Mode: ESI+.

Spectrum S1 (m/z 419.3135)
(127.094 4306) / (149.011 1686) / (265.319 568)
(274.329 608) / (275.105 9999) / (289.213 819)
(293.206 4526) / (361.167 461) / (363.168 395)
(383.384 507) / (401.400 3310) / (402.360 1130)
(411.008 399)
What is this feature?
Composition C26H43O4+; not identified further. A better scan would help confirm this. Much of the strong signal is not assigned to this ion. Observed at 75.0 min.

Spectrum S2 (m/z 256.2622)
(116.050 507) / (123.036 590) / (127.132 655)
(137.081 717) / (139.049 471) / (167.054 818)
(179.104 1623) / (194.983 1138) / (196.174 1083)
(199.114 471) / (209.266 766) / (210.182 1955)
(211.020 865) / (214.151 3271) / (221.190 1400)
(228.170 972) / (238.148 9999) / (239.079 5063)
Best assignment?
Best ion formula, uncertain: C16H34NO+. Much of the strong signal is not assigned to this ion. Observed at 75.2 min.

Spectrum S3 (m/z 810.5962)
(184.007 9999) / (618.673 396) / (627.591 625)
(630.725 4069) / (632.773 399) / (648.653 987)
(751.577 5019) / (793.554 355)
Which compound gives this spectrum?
Best ion formula, uncertain: C46H85NO8P+. Observed at 75.2 min.
Peak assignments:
- 627.591 = C39H79O5+ (loss of C7H6NO3P)

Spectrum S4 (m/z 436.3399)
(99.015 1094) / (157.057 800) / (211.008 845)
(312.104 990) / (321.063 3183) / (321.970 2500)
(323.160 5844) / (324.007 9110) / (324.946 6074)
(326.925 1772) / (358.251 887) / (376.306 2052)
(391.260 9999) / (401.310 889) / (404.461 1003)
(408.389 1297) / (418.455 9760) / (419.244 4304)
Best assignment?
Best ion formula, uncertain: C26H46NO4+. Much of the strong signal is not assigned to this ion. Observed at 75.2 min.

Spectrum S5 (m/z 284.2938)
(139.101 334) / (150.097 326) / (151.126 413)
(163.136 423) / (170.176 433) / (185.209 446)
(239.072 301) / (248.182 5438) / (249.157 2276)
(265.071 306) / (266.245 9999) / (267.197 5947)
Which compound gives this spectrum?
Best ion formula, uncertain: C18H38NO+. Much of the strong signal is not assigned to this ion. Observed at 75.3 min.

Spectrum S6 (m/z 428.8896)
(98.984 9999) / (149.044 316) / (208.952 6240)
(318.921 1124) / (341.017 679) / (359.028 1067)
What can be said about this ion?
Likely Tris(1,3-dichloro-2-propyl) phosphate, O=P(OC(CCl)CCl)(OC(CCl)CCl)OC(CCl)CCl or a close isomer (C9H15Cl6O4P, [M+H]+). Observed at 75.4 min.
Peak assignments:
- 208.952 = C3H8Cl2O4P+
Chance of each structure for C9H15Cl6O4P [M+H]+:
- 40% Tris(1,3-dichloro-2-propyl) phosphate, O=P(OC(CCl)CCl)(OC(CCl)CCl)OC(CCl)CCl
- 60% none of these

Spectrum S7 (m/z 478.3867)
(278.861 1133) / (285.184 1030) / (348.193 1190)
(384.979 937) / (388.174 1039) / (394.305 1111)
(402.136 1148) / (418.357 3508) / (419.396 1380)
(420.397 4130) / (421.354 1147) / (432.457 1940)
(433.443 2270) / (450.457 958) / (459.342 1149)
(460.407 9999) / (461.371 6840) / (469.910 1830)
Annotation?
Best ion formula, uncertain: C29H52NO4+. Much of the strong signal is not assigned to this ion. Observed at 75.4 min.

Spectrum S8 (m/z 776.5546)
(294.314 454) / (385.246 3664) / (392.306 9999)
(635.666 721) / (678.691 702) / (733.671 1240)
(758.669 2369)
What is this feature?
Best ion formula, uncertain: C45H79NO7P+. A better scan would help confirm this. Observed at 75.5 min.
Peak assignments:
- 294.314 = C20H40N+

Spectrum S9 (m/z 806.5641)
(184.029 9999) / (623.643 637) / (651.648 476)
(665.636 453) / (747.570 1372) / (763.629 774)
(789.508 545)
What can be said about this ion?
Best ion formula, uncertain: C46H81NO8P+. Observed at 75.5 min.
Peak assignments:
- 747.570 = C45H80O6P+ (loss of CHNO2)
- 184.029 = C8H9O3P+•

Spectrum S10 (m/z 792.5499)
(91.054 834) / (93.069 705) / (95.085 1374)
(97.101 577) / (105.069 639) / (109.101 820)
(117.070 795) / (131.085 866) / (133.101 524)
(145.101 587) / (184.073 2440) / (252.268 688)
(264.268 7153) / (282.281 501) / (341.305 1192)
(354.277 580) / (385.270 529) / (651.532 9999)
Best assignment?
Composition C45H79NO8P+; not identified further. Observed at 75.5 min.
Peak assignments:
- 385.270 = C18H42O6P+
- 341.305 = C21H41O3+
- 264.268 = C18H34N+
- 252.268 = C17H34N+
- 184.073 = C5H15NO4P+
- 145.101 = C11H13+
- 133.101 = C10H13+
- 131.085 = C10H11+
- 117.070 = C9H9+
- 109.101 = C8H13+
- 105.069 = C8H9+
- 97.101 = C7H13+
- 95.085 = C7H11+
- 93.069 = C7H9+
- 91.054 = C7H7+

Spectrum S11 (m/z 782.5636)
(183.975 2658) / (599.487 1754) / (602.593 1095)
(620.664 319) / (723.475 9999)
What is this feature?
Best ion formula, uncertain: C42H82NNaO8P+. A better scan would help confirm this. Observed at 75.6 min.

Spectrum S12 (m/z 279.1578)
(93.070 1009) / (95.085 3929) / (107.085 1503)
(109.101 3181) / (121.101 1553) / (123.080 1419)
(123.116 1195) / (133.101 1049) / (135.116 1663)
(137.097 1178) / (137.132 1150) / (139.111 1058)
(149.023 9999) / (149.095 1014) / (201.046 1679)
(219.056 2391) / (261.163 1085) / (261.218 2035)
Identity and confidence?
Likely formula C16H22O4 ([M+H]+, ion C16H23O4+). Observed at 75.6 min.
Peak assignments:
- 149.095 = C10H13O+ (loss of C6H10O3)
- 149.023 = C8H5O3+ (loss of C8H18O)
- 139.111 = C9H15O+ (loss of C7H8O3)
- 137.132 = C10H17+ (loss of C6H6O4)
- 137.097 = C9H13O+ (loss of C7H10O3)
- 135.116 = C10H15+ (loss of C6H8O4)
- 133.101 = C10H13+ (loss of C6H10O4)
- 123.116 = C9H15+ (loss of C7H8O4)
- 123.080 = C8H11O+ (loss of C8H12O3)
- 121.101 = C9H13+ (loss of C7H10O4)
- 109.101 = C8H13+ (loss of C8H10O4)
- 107.085 = C8H11+ (loss of C8H12O4)
- 95.085 = C7H11+ (loss of C9H12O4)
- 93.070 = C7H9+ (loss of C9H14O4)
Chance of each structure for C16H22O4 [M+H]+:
- 30% Dibutyl phthalate, CCCCOC(=O)c1ccccc1C(=O)OCCCC
- 7% Diisobutyl phthalate, CC(C)COC(=O)c1ccccc1C(=O)OCC(C)C
- 63% none of these

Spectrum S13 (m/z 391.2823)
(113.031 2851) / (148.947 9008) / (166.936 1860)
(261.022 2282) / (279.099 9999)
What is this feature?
Best ion formula, uncertain: C24H39O4+. A better scan would help confirm this. Much of the strong signal is not assigned to this ion. Observed at 75.7 min.

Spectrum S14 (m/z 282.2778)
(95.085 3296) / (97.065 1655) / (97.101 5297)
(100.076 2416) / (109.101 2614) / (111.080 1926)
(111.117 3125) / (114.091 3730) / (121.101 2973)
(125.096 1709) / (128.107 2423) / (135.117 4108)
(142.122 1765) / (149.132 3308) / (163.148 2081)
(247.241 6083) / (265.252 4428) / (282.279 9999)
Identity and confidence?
Tentatively the lipid FA 18:1 amide (C18H35NO, [M+H]+). Observed at 75.7 min.
Peak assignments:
- 282.279 = precursor
- 265.252 = C18H33O+ (loss of NH3)
- 247.241 = C18H31+ (loss of H2O + NH3)
- 149.132 = C11H17+ (loss of C7H19NO)
- 142.122 = C8H16NO+ (loss of C10H20)
- 135.117 = C10H15+ (loss of C8H21NO)
- 128.107 = C7H14NO+ (loss of C11H22)
- 125.096 = C8H13O+ (loss of C10H23N)
- 121.101 = C9H13+ (loss of C9H23NO)
- 114.091 = C6H12NO+ (loss of C12H24)
- 111.117 = C8H15+ (loss of C10H21NO)
- 111.080 = C7H11O+ (loss of C11H25N)
- 109.101 = C8H13+ (loss of C10H23NO)
- 100.076 = C5H10NO+ (loss of C13H26)
- 97.101 = C7H13+ (loss of C11H23NO)
- 97.065 = C6H9O+ (loss of C12H27N)
- 95.085 = C7H11+ (loss of C11H25NO)

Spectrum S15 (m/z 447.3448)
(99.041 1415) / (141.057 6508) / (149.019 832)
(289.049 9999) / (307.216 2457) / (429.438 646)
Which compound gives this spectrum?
Best ion formula, uncertain: C28H47O4+. Much of the strong signal is not assigned to this ion. Observed at 75.7 min.

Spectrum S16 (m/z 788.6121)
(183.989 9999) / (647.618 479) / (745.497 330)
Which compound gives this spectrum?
Best ion formula, uncertain: C44H87NO8P+. Observed at 75.8 min.

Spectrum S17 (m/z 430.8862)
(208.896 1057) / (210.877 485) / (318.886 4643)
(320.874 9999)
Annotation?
Likely inorganic or metal-containing ion. A better scan would help confirm this. Observed at 76.0 min.

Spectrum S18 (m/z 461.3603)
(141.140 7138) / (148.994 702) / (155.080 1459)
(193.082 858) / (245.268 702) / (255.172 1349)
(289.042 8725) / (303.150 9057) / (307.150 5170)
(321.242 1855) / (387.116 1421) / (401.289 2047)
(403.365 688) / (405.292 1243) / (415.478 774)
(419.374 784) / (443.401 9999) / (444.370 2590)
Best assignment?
Composition C29H49O4+; not identified further. A better scan would help confirm this. Much of the strong signal is not assigned to this ion. Observed at 76.0 min.

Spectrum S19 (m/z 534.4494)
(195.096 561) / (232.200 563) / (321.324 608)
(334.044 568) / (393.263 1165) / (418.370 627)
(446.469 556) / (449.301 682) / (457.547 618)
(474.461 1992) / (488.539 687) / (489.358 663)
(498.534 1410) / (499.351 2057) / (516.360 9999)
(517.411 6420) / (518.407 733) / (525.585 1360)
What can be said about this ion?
Best ion formula, uncertain: C33H60NO4+. A better scan would help confirm this. Observed at 76.0 min.

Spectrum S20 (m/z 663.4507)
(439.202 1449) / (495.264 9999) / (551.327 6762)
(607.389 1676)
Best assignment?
Likely Tris(2,4-di-tert-butylphenyl)phosphate, CC(C)(C)c1ccc(OP(=O)(Oc2ccc(C(C)(C)C)cc2C(C)(C)C)Oc2ccc(C(C)(C)C)cc2C(C)(C)C)c(C(C)(C)C)c1 (C42H63O4P, [M+H]+). Observed at 76.1 min.
Peak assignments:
- 607.389 = C38H56O4P+ (loss of C4H8)
- 551.327 = C34H48O4P+ (loss of C8H16)
- 495.264 = C30H40O4P+ (loss of C12H24)
- 439.202 = C26H32O4P+
Chance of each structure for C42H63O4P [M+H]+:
- 80% Tris(2,4-di-tert-butylphenyl)phosphate, CC(C)(C)c1ccc(OP(=O)(Oc2ccc(C(C)(C)C)cc2C(C)(C)C)Oc2ccc(C(C)(C)C)cc2C(C)(C)C)c(C(C)(C)C)c1
- 4% tris(3,5-ditert-butylphenyl) phosphate, CC(C)(C)c1cc(OP(=O)(Oc2cc(C(C)(C)C)cc(C(C)(C)C)c2)Oc2cc(C(C)(C)C)cc(C(C)(C)C)c2)cc(C(C)(C)C)c1
- 16% none of these

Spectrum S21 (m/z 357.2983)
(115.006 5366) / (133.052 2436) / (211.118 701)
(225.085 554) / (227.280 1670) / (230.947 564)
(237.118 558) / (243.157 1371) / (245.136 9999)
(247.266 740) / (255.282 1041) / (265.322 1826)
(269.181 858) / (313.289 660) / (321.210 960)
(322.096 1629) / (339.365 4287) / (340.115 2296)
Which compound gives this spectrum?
Best ion formula, uncertain: C21H41O4+. A better scan would help confirm this. Much of the strong signal is not assigned to this ion. Observed at 76.1 min.

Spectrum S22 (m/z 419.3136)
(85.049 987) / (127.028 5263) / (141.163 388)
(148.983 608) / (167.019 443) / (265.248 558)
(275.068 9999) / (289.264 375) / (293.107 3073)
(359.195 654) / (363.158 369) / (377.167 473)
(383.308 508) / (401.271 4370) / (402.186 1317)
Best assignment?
Best ion formula, uncertain: C26H43O4+. A better scan would help confirm this. Much of the strong signal is not assigned to this ion. Observed at 76.2 min.

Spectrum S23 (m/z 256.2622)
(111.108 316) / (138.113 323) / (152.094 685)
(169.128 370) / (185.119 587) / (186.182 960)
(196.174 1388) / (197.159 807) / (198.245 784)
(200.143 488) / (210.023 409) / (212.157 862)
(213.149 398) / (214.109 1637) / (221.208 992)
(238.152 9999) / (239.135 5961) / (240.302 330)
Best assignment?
Best ion formula, uncertain: C16H34NO+. Much of the strong signal is not assigned to this ion. Observed at 76.3 min.

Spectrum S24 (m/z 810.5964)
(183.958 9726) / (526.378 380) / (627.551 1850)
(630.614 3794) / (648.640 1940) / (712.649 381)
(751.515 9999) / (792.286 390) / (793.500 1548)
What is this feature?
Best ion formula, uncertain: C46H85NO8P+. Observed at 76.3 min.

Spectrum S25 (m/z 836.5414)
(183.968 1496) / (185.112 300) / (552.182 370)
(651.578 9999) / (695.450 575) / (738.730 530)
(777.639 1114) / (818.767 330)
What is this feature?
Best ion formula, uncertain: C46H79NO10P+. A better scan would help confirm this. Observed at 76.3 min.

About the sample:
Sample origin: Mus musculus
Acquired on: LTQ Orbitrap Velos
Study design: Lipidomics of C57BL/6J mouse cortex after infection with wild-type West Nile virus, an E218A mutant, or mock inoculation with PBS. Samples were collected at 1, 2, 4 and 6 days after infection with 5 mice per group.
Run details: time: 2 days; material: brain cortex; extract: MPLEx chloroform/methanol, lipid phase; method: LC-MS/MS lipidomics, positive mode, C18 150 mm; treatment: mock (PBS); strain: C57BL/6J
Dataset: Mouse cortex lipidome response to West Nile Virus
Keywords: omics, lipidomics, WNV
